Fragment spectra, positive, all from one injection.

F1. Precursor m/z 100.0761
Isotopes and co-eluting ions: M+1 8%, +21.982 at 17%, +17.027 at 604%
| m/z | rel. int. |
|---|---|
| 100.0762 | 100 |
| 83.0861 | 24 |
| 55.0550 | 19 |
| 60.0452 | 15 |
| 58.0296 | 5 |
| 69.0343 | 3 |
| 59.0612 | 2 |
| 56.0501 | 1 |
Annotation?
Tentative composition C5H10NO+. Estimated probability 0.88. RT 11.9 min. CE 30.
Peaks:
- m/z 55.0550 C4H7+ (loss of CH3NO)
- m/z 56.0501 C3H6N+ (loss of C2H4O)
- m/z 58.0296 C2H4NO+ (loss of C3H6)
- m/z 60.0452 C2H6NO+ (loss of C3H4)
- m/z 69.0343 C4H5O+ (loss of CH5N)
- m/z 100.0762 C5H10NO+ precursor
Chance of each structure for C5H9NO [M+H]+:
- alpha-Valerolactam, CCCC1NC1=O 10%
- other 90%

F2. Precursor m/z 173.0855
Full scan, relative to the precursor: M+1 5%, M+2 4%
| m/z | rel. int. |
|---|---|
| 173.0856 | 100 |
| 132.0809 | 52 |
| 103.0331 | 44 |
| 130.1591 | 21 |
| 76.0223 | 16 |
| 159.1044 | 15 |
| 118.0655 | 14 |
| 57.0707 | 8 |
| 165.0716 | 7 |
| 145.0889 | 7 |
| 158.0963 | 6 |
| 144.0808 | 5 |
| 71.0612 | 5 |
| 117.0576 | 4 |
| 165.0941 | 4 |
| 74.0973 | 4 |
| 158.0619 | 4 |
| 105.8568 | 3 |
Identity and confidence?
Tentative composition C6H13N4S+. RT 12.0 min. CE 30.

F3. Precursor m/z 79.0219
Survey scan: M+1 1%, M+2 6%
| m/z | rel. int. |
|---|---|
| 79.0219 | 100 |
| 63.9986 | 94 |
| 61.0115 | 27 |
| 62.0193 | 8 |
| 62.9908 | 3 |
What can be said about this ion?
Tentative composition C2H7OS+. Estimated probability 0.90. RT 12.0 min. CE 30.
Peaks:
- m/z 61.0115 C2H5S+ (loss of H2O)
- m/z 79.0219 C2H7OS+ precursor
Chance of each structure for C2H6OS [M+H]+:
- Dimethyl sulfoxide, C[S+](C)[O-] 41%
- 2-Mercaptoethanol, OCCS 4%
- other 55%

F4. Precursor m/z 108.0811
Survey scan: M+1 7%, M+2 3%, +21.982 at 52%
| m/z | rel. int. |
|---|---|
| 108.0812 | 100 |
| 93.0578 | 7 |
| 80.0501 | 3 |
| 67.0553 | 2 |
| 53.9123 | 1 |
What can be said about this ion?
Likely formula C7H9N ([M+H]+, ion C7H10N+). Estimated probability 0.88. RT 12.0 min. CE 30.
Peaks:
- m/z 67.0553 C5H7+ (loss of C2H3N)
- m/z 80.0501 C5H6N+ (loss of C2H4)
- m/z 93.0578 C6H7N+•
- m/z 108.0812 C7H10N+ precursor
Chance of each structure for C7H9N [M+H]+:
- 3-ethylpyridine, CCc1cccnc1 37%
- N-Methylaniline, CNc1ccccc1 6%
- 4-Methylaniline, Cc1ccc(N)cc1 5%
- other 52%

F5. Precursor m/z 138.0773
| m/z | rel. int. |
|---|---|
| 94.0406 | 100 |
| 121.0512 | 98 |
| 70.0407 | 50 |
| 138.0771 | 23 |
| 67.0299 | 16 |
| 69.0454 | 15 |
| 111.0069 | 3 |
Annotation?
Likely formula C5H7N5 ([M+H]+, ion C5H8N5+). Estimated probability 0.73. The spectrum may be mixed. RT 12.1 min. CE 30.
Peaks:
- m/z 67.0299 C3H3N2+ (loss of C2H5N3)
- m/z 69.0454 C3H5N2+ (loss of C2H3N3)
- m/z 94.0406 C4H4N3+ (loss of CH4N2)
- m/z 121.0512 C5H5N4+ (loss of NH3)
- m/z 138.0771 C5H8N5+ precursor

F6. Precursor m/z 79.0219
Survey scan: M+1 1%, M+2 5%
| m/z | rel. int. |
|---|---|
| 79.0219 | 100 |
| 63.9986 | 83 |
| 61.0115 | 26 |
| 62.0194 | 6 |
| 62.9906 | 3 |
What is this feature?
Tentative composition C2H7OS+. Estimated probability 0.90. RT 12.1 min. CE 30.
Peaks:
- m/z 61.0115 C2H5S+ (loss of H2O)
- m/z 79.0219 C2H7OS+ precursor
Chance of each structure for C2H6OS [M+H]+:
- Dimethyl sulfoxide, C[S+](C)[O-] 41%
- 2-Mercaptoethanol, OCCS 4%
- other 55%

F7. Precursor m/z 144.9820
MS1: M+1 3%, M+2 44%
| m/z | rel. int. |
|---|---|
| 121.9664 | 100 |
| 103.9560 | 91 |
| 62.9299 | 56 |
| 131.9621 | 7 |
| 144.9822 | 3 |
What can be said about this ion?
Reads as inorganic or metal-containing ion. Estimated probability 0.80. RT 12.2 min. CE 30.

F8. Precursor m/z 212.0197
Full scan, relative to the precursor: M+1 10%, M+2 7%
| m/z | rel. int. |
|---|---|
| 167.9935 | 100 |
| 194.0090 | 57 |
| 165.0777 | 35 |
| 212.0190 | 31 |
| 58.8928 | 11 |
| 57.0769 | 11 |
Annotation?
Composition C9H10NOS2+; not identified further. A better scan would help confirm this. RT 12.2 min. CE 30.

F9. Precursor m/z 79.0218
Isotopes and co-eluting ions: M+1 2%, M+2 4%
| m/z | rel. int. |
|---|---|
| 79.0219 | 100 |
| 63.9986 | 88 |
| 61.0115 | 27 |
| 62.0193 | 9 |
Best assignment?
Tentative composition C2H7OS+. Estimated probability 0.90. RT 12.2 min. CE 30.
Peaks:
- m/z 61.0115 C2H5S+ (loss of H2O)
- m/z 79.0219 C2H7OS+ precursor
Chance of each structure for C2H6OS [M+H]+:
- Dimethyl sulfoxide, C[S+](C)[O-] 41%
- 2-Mercaptoethanol, OCCS 4%
- other 55%

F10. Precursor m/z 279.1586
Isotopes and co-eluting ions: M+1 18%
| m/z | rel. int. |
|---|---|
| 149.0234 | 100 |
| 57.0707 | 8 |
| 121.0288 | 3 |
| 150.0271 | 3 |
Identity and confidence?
Tentatively Dibutyl phthalate, CCCCOC(=O)c1ccccc1C(=O)OCCCC or a related isomer (C16H22O4, [M+H]+). Class: Benzene and substituted derivatives. Estimated probability 0.68. RT 12.3 min. CE 30.
Peaks:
- m/z 57.0707 C4H9+
- m/z 149.0234 C8H5O3+ (loss of C8H18O)
Chance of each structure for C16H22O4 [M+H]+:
- Dibutyl phthalate, CCCCOC(=O)c1ccccc1C(=O)OCCCC 68%
- Diisobutyl phthalate, CC(C)COC(=O)c1ccccc1C(=O)OCC(C)C 9%
- other 23%

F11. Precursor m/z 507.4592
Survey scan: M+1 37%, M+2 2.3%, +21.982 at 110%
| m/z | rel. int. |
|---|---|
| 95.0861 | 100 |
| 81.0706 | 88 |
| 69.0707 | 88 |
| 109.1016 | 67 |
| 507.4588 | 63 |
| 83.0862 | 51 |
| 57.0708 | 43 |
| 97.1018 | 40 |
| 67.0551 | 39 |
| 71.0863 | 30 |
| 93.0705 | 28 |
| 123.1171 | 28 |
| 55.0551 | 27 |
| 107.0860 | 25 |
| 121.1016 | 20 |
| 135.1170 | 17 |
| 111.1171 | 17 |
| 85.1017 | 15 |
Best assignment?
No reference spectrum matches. Formula candidates: C33H63OS+, score 0.52. Under C33H63OS+: fragments: 135.1170 C10H15+, 123.1171 C9H15+, 121.1016 C9H13+, 111.1171 C8H15+, 109.1016 C8H13+, 107.0860 C8H11+, 97.1018 C7H13+, 95.0861 C7H11+, 93.0705 C7H9+, 85.1017 C6H13+, 83.0862 C6H11+, 81.0706 C6H9+, 71.0863 C5H11+, 69.0707 C5H9+, 67.0551 C5H7+, 57.0708 C4H9+, 55.0551 C4H7+. RT 12.3 min. CE 30.

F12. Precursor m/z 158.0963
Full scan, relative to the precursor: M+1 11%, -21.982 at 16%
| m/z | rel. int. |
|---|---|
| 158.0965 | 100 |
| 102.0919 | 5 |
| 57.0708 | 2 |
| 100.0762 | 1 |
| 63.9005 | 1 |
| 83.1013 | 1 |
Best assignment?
Tentative composition C11H12N+. A better scan would help confirm this. RT 12.3 min. CE 30.

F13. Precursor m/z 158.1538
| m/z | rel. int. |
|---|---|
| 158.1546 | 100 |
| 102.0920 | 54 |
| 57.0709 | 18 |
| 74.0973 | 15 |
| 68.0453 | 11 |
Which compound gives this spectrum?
Likely formula C9H19NO ([M+H]+, ion C9H20NO+). Estimated probability 0.83. The spectrum may be mixed. RT 12.3 min. CE 30.
Peaks:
- m/z 57.0709 C4H9+ (loss of C5H11NO)
- m/z 74.0973 C4H12N+ (loss of C5H8O)
- m/z 102.0920 C5H12NO+ (loss of C4H8)
- m/z 158.1546 C9H20NO+ precursor

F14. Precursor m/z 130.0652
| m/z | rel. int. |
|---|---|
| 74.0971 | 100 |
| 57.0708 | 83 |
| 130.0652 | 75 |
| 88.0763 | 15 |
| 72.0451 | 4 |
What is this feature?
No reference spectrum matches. No confident formula. By mass alone: 57.0708 C4H9+. The spectrum may be mixed. RT 12.3 min. CE 30.

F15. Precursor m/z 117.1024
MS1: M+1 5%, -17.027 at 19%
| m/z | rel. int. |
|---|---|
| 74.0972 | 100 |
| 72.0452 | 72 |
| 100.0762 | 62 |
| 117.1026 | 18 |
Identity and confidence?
[M+H]+ of C5H12N2O, probably 1,1-diethylurea, CCN(CC)C(N)=O. Class: Organic carbonic acids and derivatives. Estimated probability 0.75. RT 12.4 min. CE 30.
Peaks:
- m/z 72.0452 C3H6NO+ (loss of C2H7N)
- m/z 74.0972 C4H12N+ (loss of HNCO)
- m/z 100.0762 C5H10NO+ (loss of NH3)
- m/z 117.1026 C5H13N2O+ precursor
Chance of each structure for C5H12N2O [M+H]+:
- 1,1-diethylurea, CCN(CC)C(N)=O 75%
- other 25%

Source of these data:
Mass spectrometer: Thermo Q Exactive Orbitrap
Sample: method: positive mode, reversed phase; run type: pooled QC; chromatography: Reversed phase; Acquity UPLC HSS T3 (150 x 2.1mm,1.8um); material: Cultured cells
Dataset: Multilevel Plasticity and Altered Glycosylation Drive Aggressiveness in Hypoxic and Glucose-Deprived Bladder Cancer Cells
